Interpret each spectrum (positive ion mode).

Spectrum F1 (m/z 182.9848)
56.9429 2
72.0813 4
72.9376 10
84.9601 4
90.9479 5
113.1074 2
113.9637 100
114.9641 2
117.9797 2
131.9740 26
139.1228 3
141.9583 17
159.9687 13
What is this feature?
Reads as inorganic or metal-containing ion. tR 3.7 min.

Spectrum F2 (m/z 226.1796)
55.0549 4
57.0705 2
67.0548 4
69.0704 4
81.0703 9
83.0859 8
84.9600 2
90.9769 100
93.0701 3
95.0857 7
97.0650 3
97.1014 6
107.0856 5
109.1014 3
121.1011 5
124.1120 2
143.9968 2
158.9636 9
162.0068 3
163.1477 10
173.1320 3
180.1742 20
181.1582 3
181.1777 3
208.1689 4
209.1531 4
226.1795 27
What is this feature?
Ion formula probably C13H24NO2+. Much of the strong signal is not assigned to this ion. tR 3.8 min.

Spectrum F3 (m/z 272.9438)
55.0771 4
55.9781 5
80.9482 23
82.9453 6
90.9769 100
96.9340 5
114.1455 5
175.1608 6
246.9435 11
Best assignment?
Reads as inorganic or metal-containing ion. tR 3.9 min.

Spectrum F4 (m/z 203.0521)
59.9975 5
83.0221 6
90.9771 19
98.0096 5
125.0054 55 C6H5OS+ (*[S+]([O-])c1ccccc1)
128.9138 5
138.0549 6
145.8475 6
163.0023 9
171.8453 5
174.0838 5
186.0494 42 C12H10S+•
186.0909 6
203.0520 100 C12H11OS+ (precursor)
Identity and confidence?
[M+H]+ of C12H10OS, probably Diphenylsulfoxide, [O-][S+](c1ccccc1)c1ccccc1. tR 3.7 min.
Chance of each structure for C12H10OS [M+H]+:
Diphenylsulfoxide, [O-][S+](c1ccccc1)c1ccccc1 76%
not listed 24%

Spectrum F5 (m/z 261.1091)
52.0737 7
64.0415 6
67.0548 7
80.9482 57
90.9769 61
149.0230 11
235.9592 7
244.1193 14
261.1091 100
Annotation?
The ion is C13H18NaO4+. Another ion of the same compound would help confirm this. Much of the strong signal is not assigned to this ion. tR 3.8 min.

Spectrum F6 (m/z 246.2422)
57.0705 2 C4H9+
70.0656 3
71.0860 1 C5H11+
88.0760 8
102.0915 3
106.0864 5
124.0868 10
202.2158 1 C12H28NO+ (C2H4O lost)
228.2316 6 C14H30NO+ (H2O lost)
229.2352 1
246.2421 100 C14H32NO2+ (precursor)
Best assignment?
The ion is C14H32NO2+. tR 3.7 min.

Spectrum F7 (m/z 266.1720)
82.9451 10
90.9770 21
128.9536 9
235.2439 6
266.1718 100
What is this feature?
The ion is C13H25NNaO3+. Another ion of the same compound would help confirm this. tR 3.8 min.

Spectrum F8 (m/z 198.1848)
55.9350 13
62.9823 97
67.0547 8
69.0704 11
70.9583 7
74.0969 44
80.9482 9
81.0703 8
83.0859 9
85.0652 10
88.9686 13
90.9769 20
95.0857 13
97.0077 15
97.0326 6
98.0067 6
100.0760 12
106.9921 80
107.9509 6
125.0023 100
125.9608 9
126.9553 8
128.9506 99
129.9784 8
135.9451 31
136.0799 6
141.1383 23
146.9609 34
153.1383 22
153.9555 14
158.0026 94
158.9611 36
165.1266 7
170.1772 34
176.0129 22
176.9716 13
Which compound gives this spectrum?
The ion is C12H24NO+. This scan alone may not settle the call. Much of the strong signal is not assigned to this ion. tR 3.8 min.

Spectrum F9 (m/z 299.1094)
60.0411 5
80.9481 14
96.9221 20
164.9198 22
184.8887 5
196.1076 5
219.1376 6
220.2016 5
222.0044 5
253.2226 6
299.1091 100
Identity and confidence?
The ion is C12H20NaO7+. Another ion of the same compound would help confirm this. tR 3.6 min.

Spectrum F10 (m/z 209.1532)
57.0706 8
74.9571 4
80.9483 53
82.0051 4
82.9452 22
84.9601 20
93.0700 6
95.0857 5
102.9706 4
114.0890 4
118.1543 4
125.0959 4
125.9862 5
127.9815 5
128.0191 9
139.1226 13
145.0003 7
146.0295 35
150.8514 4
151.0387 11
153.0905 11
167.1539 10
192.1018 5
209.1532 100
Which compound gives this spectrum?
The ion is C13H21O2+. This scan alone may not settle the call. Much of the strong signal is not assigned to this ion. tR 3.7 min.

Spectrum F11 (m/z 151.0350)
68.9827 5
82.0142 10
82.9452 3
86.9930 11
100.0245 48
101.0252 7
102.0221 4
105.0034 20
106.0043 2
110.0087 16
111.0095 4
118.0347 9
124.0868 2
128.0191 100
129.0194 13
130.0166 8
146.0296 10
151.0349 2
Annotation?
Probably not a sample metabolite as such: magnesium adduct ion, MgC5H7N2O2+. tR 3.9 min.

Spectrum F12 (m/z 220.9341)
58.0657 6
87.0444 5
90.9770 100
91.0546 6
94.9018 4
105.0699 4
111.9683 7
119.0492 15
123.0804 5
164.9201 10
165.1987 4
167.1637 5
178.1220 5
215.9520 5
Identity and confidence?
Reads as inorganic or metal-containing ion. tR 3.7 min.

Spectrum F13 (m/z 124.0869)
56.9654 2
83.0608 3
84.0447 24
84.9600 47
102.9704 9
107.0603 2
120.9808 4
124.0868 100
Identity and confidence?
Ion formula probably C6H10N3+. This spectrum alone may not be enough to confirm it. tR 3.8 min.

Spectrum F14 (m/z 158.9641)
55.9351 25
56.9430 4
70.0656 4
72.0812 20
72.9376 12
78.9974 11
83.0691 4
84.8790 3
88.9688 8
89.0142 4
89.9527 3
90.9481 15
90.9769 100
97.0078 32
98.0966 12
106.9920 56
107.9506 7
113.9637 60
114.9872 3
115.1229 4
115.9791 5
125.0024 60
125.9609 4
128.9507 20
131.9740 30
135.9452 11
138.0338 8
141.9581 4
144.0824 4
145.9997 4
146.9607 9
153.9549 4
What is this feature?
Reads as inorganic or metal-containing ion. This scan alone may not settle the call. tR 3.9 min.

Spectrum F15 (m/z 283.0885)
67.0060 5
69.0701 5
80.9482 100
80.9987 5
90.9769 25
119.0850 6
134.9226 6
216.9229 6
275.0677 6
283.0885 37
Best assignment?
Low-mass fragments fit 119.0850 C9H11+, 69.0701 C5H9+. tR 3.7 min.

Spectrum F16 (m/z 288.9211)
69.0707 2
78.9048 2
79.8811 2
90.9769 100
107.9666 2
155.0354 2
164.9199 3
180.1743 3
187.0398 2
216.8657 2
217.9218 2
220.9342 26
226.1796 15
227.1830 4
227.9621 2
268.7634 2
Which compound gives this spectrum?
Reads as inorganic or metal-containing ion. This scan alone may not settle the call. tR 3.8 min.

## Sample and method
Sample origin: Homo sapiens
Instrument: Q Exactive
Material: blood plasma
Data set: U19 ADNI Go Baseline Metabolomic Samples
